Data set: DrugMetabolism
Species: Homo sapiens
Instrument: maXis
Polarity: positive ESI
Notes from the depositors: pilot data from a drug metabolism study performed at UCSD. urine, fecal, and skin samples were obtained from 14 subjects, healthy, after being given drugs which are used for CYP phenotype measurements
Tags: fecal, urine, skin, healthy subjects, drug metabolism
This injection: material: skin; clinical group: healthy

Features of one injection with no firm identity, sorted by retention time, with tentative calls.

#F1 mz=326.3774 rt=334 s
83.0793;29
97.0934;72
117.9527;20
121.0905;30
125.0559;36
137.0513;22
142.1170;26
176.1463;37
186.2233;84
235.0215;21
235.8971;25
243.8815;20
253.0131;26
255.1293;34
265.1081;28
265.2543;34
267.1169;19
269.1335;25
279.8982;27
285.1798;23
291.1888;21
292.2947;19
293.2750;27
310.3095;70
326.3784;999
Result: The ion is C22H48N+. This scan alone may not settle the call.

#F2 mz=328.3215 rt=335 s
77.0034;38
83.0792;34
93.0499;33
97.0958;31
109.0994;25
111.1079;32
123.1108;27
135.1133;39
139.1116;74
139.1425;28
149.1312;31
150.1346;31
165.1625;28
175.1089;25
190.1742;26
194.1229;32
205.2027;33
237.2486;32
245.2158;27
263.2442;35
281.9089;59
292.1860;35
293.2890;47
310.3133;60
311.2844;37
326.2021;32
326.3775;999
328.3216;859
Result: Tentative composition C20H42NO2+.

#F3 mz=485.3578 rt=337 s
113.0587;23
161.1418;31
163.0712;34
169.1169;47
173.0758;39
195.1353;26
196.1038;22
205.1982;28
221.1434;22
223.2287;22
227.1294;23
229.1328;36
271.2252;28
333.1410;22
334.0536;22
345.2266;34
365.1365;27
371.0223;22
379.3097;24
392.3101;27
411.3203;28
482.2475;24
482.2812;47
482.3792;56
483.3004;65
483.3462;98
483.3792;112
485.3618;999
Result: Tentative composition C29H50NaO4+. This ion alone may not settle the call.
